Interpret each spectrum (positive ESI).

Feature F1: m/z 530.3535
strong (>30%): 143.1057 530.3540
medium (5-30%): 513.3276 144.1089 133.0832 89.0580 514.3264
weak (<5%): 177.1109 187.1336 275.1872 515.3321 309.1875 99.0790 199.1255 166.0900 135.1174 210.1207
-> Likely CCCCCC(=O)OCCOCCOCCOCCOCCOCCOCCOCCOCCO (C24H48O11, [M+NH4]+). Class: Fatty Acyls. Confidence 0.72. Elutes at 4.5 min.
Fragment ions: 143.1057 = C8H15O2+ (piece *CCOC(=O)CCCCC); 513.3276 = C24H49O11+ (loss of NH3); 530.3540 = precursor
Ranked candidates for C24H48O11 [M+NH4]+: 0.72 CCCCCC(=O)OCCOCCOCCOCCOCCOCCOCCOCCOCCO; 0.28 something else

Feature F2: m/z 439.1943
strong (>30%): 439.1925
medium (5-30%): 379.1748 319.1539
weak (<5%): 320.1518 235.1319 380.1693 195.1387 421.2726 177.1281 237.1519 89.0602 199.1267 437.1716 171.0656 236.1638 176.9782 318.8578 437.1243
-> Ion formula probably C20H32NaO9+. A better scan would help confirm this. Elutes at 4.5 min.

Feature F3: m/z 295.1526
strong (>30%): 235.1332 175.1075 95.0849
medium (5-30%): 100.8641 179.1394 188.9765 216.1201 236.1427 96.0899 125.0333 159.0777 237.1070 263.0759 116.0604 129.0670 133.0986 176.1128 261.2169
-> Losses from the precursor: C6H10O5 to 133.0986. Low-mass fragments fit 95.0849 C7H11+. Elutes at 4.4 min.

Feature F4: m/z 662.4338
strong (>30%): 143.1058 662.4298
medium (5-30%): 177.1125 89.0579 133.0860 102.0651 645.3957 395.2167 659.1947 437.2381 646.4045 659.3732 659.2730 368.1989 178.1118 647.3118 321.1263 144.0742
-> Ion formula probably C30H64NO14+. A better scan would help confirm this. Confidence 0.89. Elutes at 4.6 min.
Fragment ions: 143.1058 = C8H15O2+; 662.4298 = precursor

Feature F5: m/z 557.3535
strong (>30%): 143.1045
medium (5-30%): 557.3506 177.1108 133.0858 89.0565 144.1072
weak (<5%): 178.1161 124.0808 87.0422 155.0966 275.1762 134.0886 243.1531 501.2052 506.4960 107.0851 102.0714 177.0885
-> Ion formula C26H53O12+; adduct and structure open. A better scan would help confirm this. Much of the strong signal is not assigned to this ion. Elutes at 4.5 min.

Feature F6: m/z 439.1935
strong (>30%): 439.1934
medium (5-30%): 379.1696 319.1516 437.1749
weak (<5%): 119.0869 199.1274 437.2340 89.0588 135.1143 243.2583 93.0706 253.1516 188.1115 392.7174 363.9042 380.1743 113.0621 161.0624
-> Ion formula C20H32NaO9+; adduct and structure open. A better scan would help confirm this. Confidence 0.94. Elutes at 4.5 min.
Fragment ions: 89.0588 = C4H9O2+; 93.0706 = C7H9+; 379.1696 = C18H28NaO7+ (loss of C2H4O2); 439.1934 = precursor

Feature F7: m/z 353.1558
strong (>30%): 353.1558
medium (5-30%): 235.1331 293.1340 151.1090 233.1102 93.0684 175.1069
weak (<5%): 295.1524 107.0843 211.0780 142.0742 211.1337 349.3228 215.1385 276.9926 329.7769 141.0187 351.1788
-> Ion formula probably C16H26NaO7+. Confidence 0.57. Elutes at 4.4 min.
Fragment ions: 107.0843 = C8H11+; 141.0187 = C6H5O4+; 151.1090 = C8H16NaO+; 211.1337 = C12H19O3+; 235.1331 = C14H19O3+; 293.1340 = C14H22NaO5+ (loss of C2H4O2); 353.1558 = precursor

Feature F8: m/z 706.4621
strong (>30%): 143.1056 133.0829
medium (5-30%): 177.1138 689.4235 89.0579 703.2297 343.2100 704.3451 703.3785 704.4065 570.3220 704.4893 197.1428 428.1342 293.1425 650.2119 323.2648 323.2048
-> Ion formula probably C32H68NO15+. A better scan would help confirm this. Elutes at 4.6 min.

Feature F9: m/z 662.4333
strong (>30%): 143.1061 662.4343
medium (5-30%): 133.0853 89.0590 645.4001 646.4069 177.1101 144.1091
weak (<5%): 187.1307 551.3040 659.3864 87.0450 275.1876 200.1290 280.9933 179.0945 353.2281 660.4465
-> [M+NH4]+ of C30H60O14; best candidate, uncertain: CCCCCC(=O)OCCOCCOCCOCCOCCOCCOCCOCCOCCOCCOCCOCCO. Class: Fatty Acyls. Confidence 0.67. Elutes at 4.5 min.
Fragment ions: 89.0590 = C4H9O2+; 143.1061 = C8H15O2+; 662.4343 = precursor
Ranked candidates for C30H60O14 [M+NH4]+: 0.67 CCCCCC(=O)OCCOCCOCCOCCOCCOCCOCCOCCOCCOCCOCCOCCO; 0.33 something else

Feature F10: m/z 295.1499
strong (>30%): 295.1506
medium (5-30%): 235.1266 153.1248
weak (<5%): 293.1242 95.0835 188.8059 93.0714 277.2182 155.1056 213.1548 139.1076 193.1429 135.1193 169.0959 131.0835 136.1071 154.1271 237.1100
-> Ion formula probably C14H24NaO5+. A better scan would help confirm this. Elutes at 4.5 min.

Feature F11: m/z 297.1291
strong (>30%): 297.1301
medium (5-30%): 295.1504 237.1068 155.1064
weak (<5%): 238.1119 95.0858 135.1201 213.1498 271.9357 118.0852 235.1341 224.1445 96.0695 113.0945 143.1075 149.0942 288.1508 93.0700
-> Ion formula C13H22NaO6+; adduct and structure open. A better scan would help confirm this. Elutes at 4.5 min.

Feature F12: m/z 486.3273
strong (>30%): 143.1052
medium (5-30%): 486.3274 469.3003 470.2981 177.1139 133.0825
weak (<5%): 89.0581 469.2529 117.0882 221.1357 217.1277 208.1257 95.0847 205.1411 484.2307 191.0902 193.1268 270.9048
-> Ion formula probably C22H48NO10+. Another ion of the same compound would help confirm this. Elutes at 4.4 min.

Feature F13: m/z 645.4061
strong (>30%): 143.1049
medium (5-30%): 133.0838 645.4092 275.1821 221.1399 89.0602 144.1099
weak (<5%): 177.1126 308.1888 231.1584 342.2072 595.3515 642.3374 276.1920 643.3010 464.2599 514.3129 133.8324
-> Ion formula C30H61O14+; adduct and structure open. A better scan would help confirm this. Much of the strong signal is not assigned to this ion. Elutes at 4.6 min.

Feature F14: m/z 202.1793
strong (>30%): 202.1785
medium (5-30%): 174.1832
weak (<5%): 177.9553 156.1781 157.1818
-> Ion formula C11H24NO2+; adduct and structure open. A better scan would help confirm this. Elutes at 4.5 min.

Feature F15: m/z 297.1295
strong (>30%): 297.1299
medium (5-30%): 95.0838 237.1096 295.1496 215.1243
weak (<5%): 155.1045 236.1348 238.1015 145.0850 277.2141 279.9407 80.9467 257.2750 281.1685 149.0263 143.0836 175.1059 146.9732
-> C13H22NaO6+; most likely C13H22O6 as [M+Na]+. No structure assigned. A better scan would help confirm this. Confidence 0.93. Elutes at 4.5 min.
Fragment ions: 145.0850 = C7H13O3+; 155.1045 = C7H16NaO2+; 215.1243 = C9H20NaO4+ (loss of C4H2O2); 237.1096 = C11H18NaO4+ (loss of C2H4O2); 297.1299 = precursor
Ranked candidates for C13H22O6 [M+Na]+: 0.21 2,2-bis(acetyloxymethyl)pentyl acetate, CCCC(COC(C)=O)(COC(C)=O)COC(C)=O; 0.04 CCCCC(OC(C)=O)C(COC(C)=O)OC(C)=O (in silico); 0.03 4,7-diacetyloxyheptyl acetate, CC(=O)OCCCC(CCCOC(C)=O)OC(C)=O; 0.03 (3,5-diacetyloxy-2,4-dimethylpentyl) acetate, CC(=O)OCC(C)C(OC(C)=O)C(C)COC(C)=O; 0.69 something else

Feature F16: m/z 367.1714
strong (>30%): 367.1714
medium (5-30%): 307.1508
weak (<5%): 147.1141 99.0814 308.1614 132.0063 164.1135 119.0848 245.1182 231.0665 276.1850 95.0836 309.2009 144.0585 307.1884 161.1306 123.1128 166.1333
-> Ion formula probably C17H28NaO7+. A better scan would help confirm this. Elutes at 4.6 min.

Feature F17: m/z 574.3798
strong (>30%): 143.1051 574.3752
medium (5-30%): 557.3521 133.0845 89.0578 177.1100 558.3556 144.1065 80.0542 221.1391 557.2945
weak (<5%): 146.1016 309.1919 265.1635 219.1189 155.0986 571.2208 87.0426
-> Ion formula probably C26H56NO12+. A better scan would help confirm this. Much of the strong signal is not assigned to this ion. Elutes at 4.5 min.

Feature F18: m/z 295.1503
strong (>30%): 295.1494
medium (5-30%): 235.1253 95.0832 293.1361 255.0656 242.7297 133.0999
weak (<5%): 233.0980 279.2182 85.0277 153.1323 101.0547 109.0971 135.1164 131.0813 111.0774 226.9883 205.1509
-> Ion formula probably C14H24NaO5+. A better scan would help confirm this. Elutes at 4.5 min.

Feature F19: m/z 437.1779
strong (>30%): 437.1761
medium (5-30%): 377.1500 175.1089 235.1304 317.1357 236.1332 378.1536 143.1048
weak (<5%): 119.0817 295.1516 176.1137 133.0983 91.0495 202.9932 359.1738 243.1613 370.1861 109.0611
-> Ion formula C20H30NaO9+; adduct and structure open. A better scan would help confirm this. Elutes at 4.4 min.

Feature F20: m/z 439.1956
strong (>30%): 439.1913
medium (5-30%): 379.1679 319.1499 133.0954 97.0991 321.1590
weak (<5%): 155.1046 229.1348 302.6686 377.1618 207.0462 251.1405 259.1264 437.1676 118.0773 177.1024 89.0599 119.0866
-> Ion formula C20H32NaO9+; adduct and structure open. A better scan would help confirm this. Elutes at 4.5 min.

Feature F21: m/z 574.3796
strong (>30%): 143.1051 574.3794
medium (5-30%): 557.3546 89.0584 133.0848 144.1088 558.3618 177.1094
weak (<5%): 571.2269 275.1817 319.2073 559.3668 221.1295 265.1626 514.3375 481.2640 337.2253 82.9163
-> Ion formula C26H56NO12+; adduct and structure open. A better scan would help confirm this. Elutes at 4.5 min.

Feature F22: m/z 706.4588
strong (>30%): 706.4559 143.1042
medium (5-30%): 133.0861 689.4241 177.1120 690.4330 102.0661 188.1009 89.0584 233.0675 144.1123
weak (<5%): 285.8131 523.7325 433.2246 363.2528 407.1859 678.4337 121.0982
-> Ion formula probably C32H68NO15+. A better scan would help confirm this. Elutes at 4.6 min.

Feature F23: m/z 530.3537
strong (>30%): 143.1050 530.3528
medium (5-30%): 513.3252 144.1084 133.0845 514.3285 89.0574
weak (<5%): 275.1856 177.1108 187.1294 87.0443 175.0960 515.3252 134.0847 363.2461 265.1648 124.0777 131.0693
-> Ion formula C24H52NO11+; adduct and structure open. A better scan would help confirm this. Much of the strong signal is not assigned to this ion. Elutes at 4.5 min.

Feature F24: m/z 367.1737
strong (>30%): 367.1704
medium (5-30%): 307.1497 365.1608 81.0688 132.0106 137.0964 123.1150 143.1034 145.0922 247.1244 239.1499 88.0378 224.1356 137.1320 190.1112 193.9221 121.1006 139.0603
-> Ion formula probably C17H28NaO7+. A better scan would help confirm this. Elutes at 4.6 min.

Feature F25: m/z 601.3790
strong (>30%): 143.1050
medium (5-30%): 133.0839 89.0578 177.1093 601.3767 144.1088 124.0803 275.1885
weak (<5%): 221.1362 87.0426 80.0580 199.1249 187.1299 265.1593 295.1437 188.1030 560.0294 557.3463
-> Ion formula probably C28H57O13+. A better scan would help confirm this. Much of the strong signal is not assigned to this ion. Elutes at 4.5 min.

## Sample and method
Sample origin: Homo sapiens
Acquired on: maXis impact HD
Extract: 90% ethanol-water
Material: stool (fecal swab)
Method: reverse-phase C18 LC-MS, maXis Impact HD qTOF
Project: American Gut Phase 1 - Metabolomics
